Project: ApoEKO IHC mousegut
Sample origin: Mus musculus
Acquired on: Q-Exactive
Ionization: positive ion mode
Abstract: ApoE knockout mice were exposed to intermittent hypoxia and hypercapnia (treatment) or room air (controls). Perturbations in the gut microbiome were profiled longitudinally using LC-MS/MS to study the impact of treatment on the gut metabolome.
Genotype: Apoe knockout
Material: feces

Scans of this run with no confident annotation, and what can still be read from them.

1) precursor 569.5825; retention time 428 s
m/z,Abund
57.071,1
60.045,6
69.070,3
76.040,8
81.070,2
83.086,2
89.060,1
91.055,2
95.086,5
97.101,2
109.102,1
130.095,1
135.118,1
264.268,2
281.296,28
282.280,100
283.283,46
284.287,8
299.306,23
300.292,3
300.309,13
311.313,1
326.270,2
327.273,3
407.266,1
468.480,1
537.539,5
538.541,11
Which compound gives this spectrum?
Best ion formula, uncertain: C35H74N3O2+. The selected precursor is its M+1 isotope peak. Estimated probability 0.51.

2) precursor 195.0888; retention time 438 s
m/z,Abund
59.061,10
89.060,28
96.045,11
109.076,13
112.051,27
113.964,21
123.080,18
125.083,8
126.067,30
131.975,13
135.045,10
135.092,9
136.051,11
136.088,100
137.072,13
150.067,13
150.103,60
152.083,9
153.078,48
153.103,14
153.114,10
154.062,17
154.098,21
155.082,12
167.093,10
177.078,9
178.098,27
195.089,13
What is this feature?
C8H11N4O2+; most likely C8H10N4O2 as [M+H]+. No structure assigned. Estimated probability 0.82.
Peak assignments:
195.089 = C8H11N4O2+ precursor
177.078 = C8H9N4O+ (H2O lost)
167.093 = C7H11N4O+ (CO lost)
155.082 = C7H11N2O2+ (CN2 lost)
154.062 = C6H8N3O2+ (C2H3N lost)
153.078 = C6H9N4O+ (C2H2O lost)
152.083 = C7H10N3O+ (HNCO lost)
150.067 = C7H8N3O+ (CH3NO lost)
137.072 = C7H9N2O+ (CH2N2O lost)
136.088 = C7H10N3+ (CHNO2 lost)
136.051 = C6H6N3O+ (C2H5NO lost)
126.067 = C5H8N3O+ (C3H3NO lost)
125.083 = C5H9N4+ (C3H2O2 lost)
123.080 = C6H9N3+•
112.051 = C4H6N3O+ (C4H5NO lost)
109.076 = C6H9N2+ (C2H2N2O2 lost)
96.045 = C5H6NO+ (C3H5N3O lost)
59.061 = C2H7N2+

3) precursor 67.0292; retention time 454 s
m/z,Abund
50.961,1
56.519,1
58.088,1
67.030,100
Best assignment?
Best ion formula, uncertain: C3H3N2+. May be an in-source fragment.

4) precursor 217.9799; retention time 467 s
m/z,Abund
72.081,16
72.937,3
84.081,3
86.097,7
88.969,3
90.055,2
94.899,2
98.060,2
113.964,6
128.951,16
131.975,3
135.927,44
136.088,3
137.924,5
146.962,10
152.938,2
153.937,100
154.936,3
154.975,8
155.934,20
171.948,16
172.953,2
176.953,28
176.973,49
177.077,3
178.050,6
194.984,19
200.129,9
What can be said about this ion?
Likely inorganic or metal-containing ion. Estimated probability 0.80.
